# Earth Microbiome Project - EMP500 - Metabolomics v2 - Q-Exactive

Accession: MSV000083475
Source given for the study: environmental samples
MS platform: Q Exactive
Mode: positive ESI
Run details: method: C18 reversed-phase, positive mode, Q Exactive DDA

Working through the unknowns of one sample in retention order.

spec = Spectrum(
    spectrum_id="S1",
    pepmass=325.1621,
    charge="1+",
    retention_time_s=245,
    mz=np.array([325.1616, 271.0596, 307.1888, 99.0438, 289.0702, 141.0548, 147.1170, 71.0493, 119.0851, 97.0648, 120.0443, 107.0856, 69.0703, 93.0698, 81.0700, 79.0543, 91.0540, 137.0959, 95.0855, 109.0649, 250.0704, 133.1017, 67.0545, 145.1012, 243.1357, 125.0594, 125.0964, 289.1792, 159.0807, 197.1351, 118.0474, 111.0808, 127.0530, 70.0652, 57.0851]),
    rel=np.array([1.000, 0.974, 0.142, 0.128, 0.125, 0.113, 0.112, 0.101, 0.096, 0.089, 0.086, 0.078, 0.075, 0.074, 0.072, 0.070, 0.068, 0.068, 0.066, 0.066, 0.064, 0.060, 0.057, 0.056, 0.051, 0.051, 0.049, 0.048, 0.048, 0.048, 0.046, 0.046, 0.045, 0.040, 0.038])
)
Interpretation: Best ion formula, uncertain: C15H26NaO6+. This ion alone may not settle the call.

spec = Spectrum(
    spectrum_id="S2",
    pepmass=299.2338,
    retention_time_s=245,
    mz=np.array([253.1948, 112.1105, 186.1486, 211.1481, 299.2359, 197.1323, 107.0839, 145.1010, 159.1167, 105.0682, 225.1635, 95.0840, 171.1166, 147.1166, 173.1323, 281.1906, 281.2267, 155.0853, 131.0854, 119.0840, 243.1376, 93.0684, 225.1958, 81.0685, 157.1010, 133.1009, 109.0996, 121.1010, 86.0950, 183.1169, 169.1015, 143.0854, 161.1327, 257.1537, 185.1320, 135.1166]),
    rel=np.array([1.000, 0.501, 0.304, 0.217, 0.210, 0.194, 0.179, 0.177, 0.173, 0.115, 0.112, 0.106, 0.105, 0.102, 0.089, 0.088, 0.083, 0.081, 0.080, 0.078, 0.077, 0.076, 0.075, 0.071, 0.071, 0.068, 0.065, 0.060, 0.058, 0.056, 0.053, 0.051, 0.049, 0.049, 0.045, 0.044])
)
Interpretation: Composition C19H32NaO+; not identified further. This ion alone may not settle the call.

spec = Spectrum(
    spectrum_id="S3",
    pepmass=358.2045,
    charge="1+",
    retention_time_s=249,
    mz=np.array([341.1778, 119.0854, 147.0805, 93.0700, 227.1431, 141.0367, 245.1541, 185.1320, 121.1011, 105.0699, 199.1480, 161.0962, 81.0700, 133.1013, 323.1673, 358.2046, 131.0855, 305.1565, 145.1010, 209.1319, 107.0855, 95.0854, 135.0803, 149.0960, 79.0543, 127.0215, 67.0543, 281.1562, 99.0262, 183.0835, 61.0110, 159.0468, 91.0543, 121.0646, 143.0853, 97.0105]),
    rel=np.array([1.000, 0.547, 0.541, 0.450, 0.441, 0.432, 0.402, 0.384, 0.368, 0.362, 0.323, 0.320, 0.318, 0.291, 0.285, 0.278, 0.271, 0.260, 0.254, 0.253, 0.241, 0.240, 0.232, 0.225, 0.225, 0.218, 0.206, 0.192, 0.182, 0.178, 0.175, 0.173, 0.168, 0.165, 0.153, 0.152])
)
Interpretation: Tentative formulas, best first: C18H32NO4S+ (score 0.77, explains 100%); C21H29ClN3+ (score 0.23, explains 81%). If C18H32NO4S+: main product ions: 341.1778 C18H29O4S+, 323.1673 C18H27O3S+, 305.1565 C18H25O2S+, 281.1562 C16H25O2S+, 245.1541 C16H21O2+, 227.1431 C16H19O+, 209.1319 C16H17+, 199.1480 C15H19+, 185.1320 C14H17+, 183.0835 C10H15OS+, 161.0962 C11H13O+, 159.0468 C7H11O2S+, 149.0960 C10H13O+, 147.0805 C10H11O+, 145.1010 C11H13+, 143.0853 C11H11+, 141.0367 C7H9OS+, 135.0803 C9H11O+, 133.1013 C10H13+, 131.0855 C10H11+, 127.0215 C6H7OS+, 121.0646 C8H9O+, 119.0854 C9H11+, 107.0855 C8H11+, 105.0699 C8H9+, 99.0262 C5H7S+, 97.0105 C5H5S+, 95.0854 C7H11+, 93.0700 C7H9+, 91.0543 C7H7+, 81.0700 C6H9+, 79.0543 C6H7+, 67.0543 C5H7+, 61.0110 C2H5S+. Losses from the precursor: NH3 to 341.1778, H2O + NH3 to 323.1673.

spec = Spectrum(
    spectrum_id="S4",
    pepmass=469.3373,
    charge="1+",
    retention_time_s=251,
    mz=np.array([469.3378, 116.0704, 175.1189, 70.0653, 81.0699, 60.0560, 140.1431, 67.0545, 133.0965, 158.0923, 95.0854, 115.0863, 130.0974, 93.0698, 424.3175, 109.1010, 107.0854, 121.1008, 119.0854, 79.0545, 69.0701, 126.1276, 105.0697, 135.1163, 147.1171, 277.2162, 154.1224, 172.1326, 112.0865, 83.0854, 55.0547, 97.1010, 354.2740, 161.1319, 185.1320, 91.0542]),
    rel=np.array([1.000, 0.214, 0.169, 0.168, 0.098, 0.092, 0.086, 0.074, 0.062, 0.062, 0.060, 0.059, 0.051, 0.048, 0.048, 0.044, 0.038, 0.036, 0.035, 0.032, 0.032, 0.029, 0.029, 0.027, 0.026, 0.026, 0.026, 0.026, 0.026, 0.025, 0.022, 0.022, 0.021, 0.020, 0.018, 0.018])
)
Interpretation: Best ion formula, uncertain: C24H45N4O5+. This ion alone may not settle the call. Confidence 0.58.
Fragment ions: 55.0547: C4H7+; 67.0545: C5H7+; 69.0701: C5H9+; 70.0653: C4H8N+; 79.0545: C6H7+; 81.0699: C6H9+; 83.0854: C6H11+; 91.0542: C7H7+; 93.0698: C7H9+; 95.0854: C7H11+; 97.1010: C7H13+; 105.0697: C8H9+; 107.0854: C8H11+; 109.1010: C8H13+; 112.0865: C5H10N3+; 115.0863: C5H11N2O+; 116.0704: C5H10NO2+; 119.0854: C9H11+; 126.1276: C8H16N+; 130.0974: C5H12N3O+; 133.0965: C5H13N2O2+; 135.1163: C10H15+; 140.1431: C9H18N+; 147.1171: C11H15+; 154.1224: C9H16NO+; 158.0923: C6H12N3O2+; 161.1319: C12H17+; 172.1326: C9H18NO2+; 175.1189: C6H15N4O2+; 185.1320: C14H17+; 277.2162: C18H29O2+; 354.2740: C19H36N3O3+; 424.3175: C23H42N3O4+ (loss of CH3NO); 469.3378: C24H45N4O5+ (precursor)

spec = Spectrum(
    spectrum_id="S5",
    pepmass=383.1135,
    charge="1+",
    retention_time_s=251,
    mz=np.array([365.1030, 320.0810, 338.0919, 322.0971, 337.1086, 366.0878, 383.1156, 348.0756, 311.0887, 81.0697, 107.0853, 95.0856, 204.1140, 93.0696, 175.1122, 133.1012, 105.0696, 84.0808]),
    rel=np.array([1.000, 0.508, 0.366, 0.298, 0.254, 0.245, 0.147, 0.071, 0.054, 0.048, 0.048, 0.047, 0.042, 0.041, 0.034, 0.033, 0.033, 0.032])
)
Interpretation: Tentative formulas, best first: C22H15N4O3+ (score 0.81, explains 93%). If right, neutral C22H14N4O3, [M+H]+. If C22H15N4O3+: main product ions: 366.0878 C22H12N3O3+, 365.1030 C22H13N4O2+, 338.0919 C21H12N3O2+, 337.1086 C21H13N4O+, 322.0971 C21H12N3O+. Losses from the precursor: NH3 to 366.0878, H2O to 365.1030, CH3NO to 338.0919, CH2O2 to 337.1086.

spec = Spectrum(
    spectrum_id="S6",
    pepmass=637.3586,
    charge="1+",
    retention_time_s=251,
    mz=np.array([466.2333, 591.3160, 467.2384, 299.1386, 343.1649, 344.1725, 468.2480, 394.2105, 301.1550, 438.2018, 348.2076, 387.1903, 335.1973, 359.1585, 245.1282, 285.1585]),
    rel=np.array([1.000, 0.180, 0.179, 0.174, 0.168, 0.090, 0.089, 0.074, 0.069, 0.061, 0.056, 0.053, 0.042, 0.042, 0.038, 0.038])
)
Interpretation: Best ion formula, uncertain: C35H49N4O7+. Confidence 0.69.
Fragment ions: 299.1386: C17H19N2O3+; 301.1550: C17H21N2O3+; 335.1973: C18H27N2O4+; 343.1649: C19H23N2O4+; 348.2076: C22H26N3O+; 387.1903: C21H27N2O5+; 438.2018: C24H28N3O5+; 466.2333: C26H32N3O5+; 468.2480: C26H34N3O5+; 591.3160: C33H43N4O6+ (loss of C2H6O)

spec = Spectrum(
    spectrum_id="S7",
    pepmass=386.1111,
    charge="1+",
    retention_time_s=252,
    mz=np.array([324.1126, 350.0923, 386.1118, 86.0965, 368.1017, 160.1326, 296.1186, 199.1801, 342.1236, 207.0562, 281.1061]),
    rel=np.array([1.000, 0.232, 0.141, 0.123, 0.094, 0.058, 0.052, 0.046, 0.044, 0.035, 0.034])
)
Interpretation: Best ion formula, uncertain: C20H17N3NaO4+. This ion alone may not settle the call.

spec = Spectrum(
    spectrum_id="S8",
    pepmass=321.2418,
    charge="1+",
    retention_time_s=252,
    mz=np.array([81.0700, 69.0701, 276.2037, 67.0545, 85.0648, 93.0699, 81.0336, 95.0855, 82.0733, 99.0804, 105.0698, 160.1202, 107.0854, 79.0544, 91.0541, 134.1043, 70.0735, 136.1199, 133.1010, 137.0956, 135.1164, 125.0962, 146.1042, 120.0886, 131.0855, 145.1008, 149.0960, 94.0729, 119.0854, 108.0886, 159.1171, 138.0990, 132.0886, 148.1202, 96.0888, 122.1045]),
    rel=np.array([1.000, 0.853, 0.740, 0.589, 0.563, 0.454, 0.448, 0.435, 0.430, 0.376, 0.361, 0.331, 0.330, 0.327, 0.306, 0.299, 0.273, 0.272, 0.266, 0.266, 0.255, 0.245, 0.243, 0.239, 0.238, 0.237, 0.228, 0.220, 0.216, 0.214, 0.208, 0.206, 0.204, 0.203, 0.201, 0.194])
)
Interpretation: Ion C20H33O3+, likely [M+H]+ of C20H32O3; structure open. Confidence 0.82.
Fragment ions: 67.0545: C5H7+; 69.0701: C5H9+; 79.0544: C6H7+; 81.0336: C5H5O+; 81.0700: C6H9+; 85.0648: C5H9O+; 91.0541: C7H7+; 93.0699: C7H9+; 95.0855: C7H11+; 99.0804: C6H11O+; 105.0698: C8H9+; 107.0854: C8H11+; 119.0854: C9H11+; 125.0962: C8H13O+; 131.0855: C10H11+; 133.1010: C10H13+; 135.1164: C10H15+; 137.0956: C9H13O+; 145.1008: C11H13+; 149.0960: C10H13O+; 159.1171: C12H15+

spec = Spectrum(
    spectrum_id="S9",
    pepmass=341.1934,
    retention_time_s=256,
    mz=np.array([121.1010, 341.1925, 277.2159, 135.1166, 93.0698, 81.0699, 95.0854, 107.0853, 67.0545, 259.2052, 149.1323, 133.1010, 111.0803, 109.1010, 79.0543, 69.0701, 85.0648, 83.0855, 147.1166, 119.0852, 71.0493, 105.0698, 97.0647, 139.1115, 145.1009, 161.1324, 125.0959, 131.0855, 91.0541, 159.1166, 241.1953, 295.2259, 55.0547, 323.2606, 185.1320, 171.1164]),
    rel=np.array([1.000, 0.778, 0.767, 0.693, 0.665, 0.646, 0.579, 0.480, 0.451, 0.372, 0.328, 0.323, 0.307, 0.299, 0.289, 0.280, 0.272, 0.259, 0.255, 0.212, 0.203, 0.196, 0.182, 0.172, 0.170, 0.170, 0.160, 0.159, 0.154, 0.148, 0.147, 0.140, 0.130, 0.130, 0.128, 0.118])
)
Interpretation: Low-mass fragments fit 171.1164 C13H15+, 161.1324 C12H17+, 159.1166 C12H15+, 149.1323 C11H17+, 147.1166 C11H15+, 145.1009 C11H13+, 139.1115 C9H15O+, 135.1166 C10H15+, 133.1010 C10H13+, 131.0855 C10H11+, 125.0959 C8H13O+, 119.0852 C9H11+, 111.0803 C7H11O+, 109.1010 C8H13+, 107.0853 C8H11+, 105.0698 C8H9+, 97.0647 C6H9O+, 95.0854 C7H11+, 93.0698 C7H9+, 91.0541 C7H7+, 85.0648 C5H9O+, 83.0855 C6H11+, 81.0699 C6H9+, 79.0543 C6H7+, 71.0493 C4H7O+, 69.0701 C5H9+, 67.0545 C5H7+, 55.0547 C4H7+. Commonly read as 91.0541 (benzyl or tropylium), though other structures fit.

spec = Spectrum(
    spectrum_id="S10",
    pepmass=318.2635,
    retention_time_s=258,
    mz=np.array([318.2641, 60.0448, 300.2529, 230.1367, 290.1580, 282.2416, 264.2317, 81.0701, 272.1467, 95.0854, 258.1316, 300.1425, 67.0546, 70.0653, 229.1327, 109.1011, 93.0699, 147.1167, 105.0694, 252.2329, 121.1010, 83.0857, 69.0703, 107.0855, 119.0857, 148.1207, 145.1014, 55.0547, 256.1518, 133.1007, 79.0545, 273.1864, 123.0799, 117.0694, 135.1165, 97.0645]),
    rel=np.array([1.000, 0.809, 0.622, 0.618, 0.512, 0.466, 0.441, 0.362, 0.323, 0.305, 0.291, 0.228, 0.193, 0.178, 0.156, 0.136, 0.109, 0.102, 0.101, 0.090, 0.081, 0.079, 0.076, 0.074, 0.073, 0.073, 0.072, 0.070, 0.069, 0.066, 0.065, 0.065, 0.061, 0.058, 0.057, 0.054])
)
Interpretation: Best ion formula, uncertain: C17H36NO4+. This ion alone may not settle the call. Confidence 0.77.
Fragment ions: 55.0547: C4H7+; 60.0448: C2H6NO+; 67.0546: C5H7+; 69.0703: C5H9+; 70.0653: C4H8N+; 79.0545: C6H7+; 81.0701: C6H9+; 83.0857: C6H11+; 93.0699: C7H9+; 95.0854: C7H11+; 97.0645: C6H9O+; 105.0694: C8H9+; 107.0855: C8H11+; 109.1011: C8H13+; 117.0694: C9H9+; 119.0857: C9H11+; 123.0799: C8H11O+; 133.1007: C10H13+; 135.1165: C10H15+; 145.1014: C11H13+; 147.1167: C11H15+; 252.2329: C16H30NO+ (loss of CH6O3); 264.2317: C17H30NO+ (loss of 3 H2O); 282.2416: C17H32NO2+ (loss of 2 H2O); 300.2529: C17H34NO3+ (loss of H2O); 318.2641: C17H36NO4+ (precursor)

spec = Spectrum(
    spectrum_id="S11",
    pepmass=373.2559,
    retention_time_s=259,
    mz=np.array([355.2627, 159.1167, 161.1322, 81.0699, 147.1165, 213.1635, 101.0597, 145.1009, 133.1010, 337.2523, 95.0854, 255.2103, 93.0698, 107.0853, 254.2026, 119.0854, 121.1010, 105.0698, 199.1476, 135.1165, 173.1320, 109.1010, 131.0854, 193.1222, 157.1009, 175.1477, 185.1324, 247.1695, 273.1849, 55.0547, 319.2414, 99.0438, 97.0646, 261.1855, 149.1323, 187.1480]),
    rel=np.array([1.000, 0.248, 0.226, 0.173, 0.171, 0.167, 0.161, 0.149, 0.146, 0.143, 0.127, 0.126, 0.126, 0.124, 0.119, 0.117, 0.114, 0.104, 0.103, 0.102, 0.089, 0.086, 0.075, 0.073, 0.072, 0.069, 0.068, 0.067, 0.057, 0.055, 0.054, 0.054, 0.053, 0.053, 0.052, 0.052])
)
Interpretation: Low-mass fragments fit 173.1320 C13H17+, 161.1322 C12H17+, 159.1167 C12H15+, 157.1009 C12H13+, 149.1323 C11H17+, 147.1165 C11H15+, 145.1009 C11H13+, 135.1165 C10H15+, 133.1010 C10H13+, 131.0854 C10H11+, 119.0854 C9H11+, 109.1010 C8H13+, 107.0853 C8H11+, 105.0698 C8H9+, 101.0597 C5H9O2+, 99.0438 C5H7O2+, 97.0646 C6H9O+, 95.0854 C7H11+, 93.0698 C7H9+, 81.0699 C6H9+, 55.0547 C4H7+.

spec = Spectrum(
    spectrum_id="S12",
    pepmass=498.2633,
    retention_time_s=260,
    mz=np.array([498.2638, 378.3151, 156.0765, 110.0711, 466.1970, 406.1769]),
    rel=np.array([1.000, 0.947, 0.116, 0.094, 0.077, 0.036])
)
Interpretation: Best ion formula, uncertain: C27H41NNaO4S+. This ion alone may not settle the call.

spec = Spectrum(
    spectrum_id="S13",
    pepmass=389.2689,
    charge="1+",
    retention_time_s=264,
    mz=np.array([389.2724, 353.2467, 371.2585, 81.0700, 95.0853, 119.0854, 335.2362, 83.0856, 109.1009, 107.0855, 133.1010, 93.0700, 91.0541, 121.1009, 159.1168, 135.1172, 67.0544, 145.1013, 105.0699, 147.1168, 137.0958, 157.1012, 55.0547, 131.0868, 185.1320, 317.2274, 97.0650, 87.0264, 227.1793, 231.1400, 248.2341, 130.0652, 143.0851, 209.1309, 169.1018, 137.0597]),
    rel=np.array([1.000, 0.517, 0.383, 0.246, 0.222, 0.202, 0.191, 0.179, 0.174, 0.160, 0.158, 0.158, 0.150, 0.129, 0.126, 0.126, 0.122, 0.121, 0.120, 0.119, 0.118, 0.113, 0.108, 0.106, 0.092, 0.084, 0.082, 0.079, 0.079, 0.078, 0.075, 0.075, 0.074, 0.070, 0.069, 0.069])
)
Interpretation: Losses from the precursor: H2O to 371.2585, 2 H2O to 353.2467, 3 H2O to 335.2362. Low-mass fragments fit 159.1168 C12H15+, 157.1012 C12H13+, 147.1168 C11H15+, 145.1013 C11H13+, 143.0851 C11H11+, 137.0958 C9H13O+, 137.0597 C8H9O2+, 135.1172 C10H15+, 133.1010 C10H13+, 130.0652 C9H8N+, 119.0854 C9H11+, 109.1009 C8H13+, 107.0855 C8H11+, 105.0699 C8H9+, 97.0650 C6H9O+, 95.0853 C7H11+, 93.0700 C7H9+, 91.0541 C7H7+, 83.0856 C6H11+, 81.0700 C6H9+, 67.0544 C5H7+, 55.0547 C4H7+. Commonly read as 91.0541 (benzyl or tropylium), though other structures fit.

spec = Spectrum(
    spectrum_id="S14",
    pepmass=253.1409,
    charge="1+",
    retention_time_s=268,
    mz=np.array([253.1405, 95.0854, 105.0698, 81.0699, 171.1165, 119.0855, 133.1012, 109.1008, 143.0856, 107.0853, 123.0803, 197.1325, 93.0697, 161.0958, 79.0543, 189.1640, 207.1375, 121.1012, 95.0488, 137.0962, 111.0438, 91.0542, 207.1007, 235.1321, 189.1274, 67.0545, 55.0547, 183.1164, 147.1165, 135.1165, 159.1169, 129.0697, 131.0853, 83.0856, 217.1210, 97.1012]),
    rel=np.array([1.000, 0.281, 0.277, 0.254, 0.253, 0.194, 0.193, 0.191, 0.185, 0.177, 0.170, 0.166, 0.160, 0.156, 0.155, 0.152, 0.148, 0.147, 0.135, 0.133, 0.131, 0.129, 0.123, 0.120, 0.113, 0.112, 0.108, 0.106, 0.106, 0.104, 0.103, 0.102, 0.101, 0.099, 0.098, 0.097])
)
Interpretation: Best ion formula, uncertain: C12H22NaO4+. This scan alone may not settle the call. Confidence 0.85.
Possible structures for C12H22O4 [M+Na]+ (probability): Dodecanedioic acid, O=C(O)CCCCCCCCCCC(=O)O, p=0.18; not listed, p=0.82
Fragment ions: 55.0547: C4H7+; 67.0545: C5H7+; 79.0543: C6H7+; 81.0699: C6H9+; 83.0856: C6H11+; 91.0542: C7H7+; 93.0697: C7H9+; 95.0488: C6H7O+; 95.0854: C7H11+; 97.1012: C7H13+; 105.0698: C8H9+; 107.0853: C8H11+; 109.1008: C8H13+; 111.0438: C6H7O2+; 119.0855: C9H11+; 123.0803: C8H11O+; 129.0697: C10H9+; 131.0853: C10H11+; 133.1012: C10H13+; 135.1165: C10H15+; 137.0962: C9H13O+; 143.0856: C11H11+; 147.1165: C11H15+; 159.1169: C12H15+ (loss of H7NaO4); 161.0958: C11H13O+ (loss of CH9NaO3); 253.1405: C12H22NaO4+ (precursor)

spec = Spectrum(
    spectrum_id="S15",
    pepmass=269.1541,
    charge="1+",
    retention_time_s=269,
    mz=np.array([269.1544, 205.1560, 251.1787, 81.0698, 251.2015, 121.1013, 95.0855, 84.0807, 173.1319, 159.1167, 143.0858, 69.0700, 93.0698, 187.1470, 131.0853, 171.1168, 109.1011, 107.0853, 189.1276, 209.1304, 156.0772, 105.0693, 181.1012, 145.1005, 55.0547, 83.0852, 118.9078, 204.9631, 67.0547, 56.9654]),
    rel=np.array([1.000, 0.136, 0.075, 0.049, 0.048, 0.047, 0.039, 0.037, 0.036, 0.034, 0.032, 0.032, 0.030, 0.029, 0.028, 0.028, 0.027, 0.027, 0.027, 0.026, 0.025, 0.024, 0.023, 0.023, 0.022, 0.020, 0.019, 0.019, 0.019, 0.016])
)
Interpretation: Low-mass fragments fit 173.1319 C13H17+, 171.1168 C13H15+, 159.1167 C12H15+, 143.0858 C11H11+, 131.0853 C10H11+, 109.1011 C8H13+, 107.0853 C8H11+, 105.0693 C8H9+, 95.0855 C7H11+, 93.0698 C7H9+, 84.0807 C5H10N+, 83.0852 C6H11+, 81.0698 C6H9+, 69.0700 C5H9+, 55.0547 C4H7+. Commonly read as 84.0807 (lysine or pipecolate immonium), though other structures fit.

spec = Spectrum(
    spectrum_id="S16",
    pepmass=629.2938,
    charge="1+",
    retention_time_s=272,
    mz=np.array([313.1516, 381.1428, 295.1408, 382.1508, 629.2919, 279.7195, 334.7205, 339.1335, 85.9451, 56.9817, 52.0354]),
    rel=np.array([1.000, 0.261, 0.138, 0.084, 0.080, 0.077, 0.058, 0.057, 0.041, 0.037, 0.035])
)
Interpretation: Ion C33H42N4NaO7+, likely [M+Na]+ of C33H42N4O7; structure open. Likely class: Tetrapyrroles and derivatives. Confidence 0.80.
Fragment ions: 313.1516: C16H22N2NaO3+; 339.1335: C19H19N2O4+; 381.1428: C19H22N2NaO5+; 629.2919: C33H42N4NaO7+ (precursor)
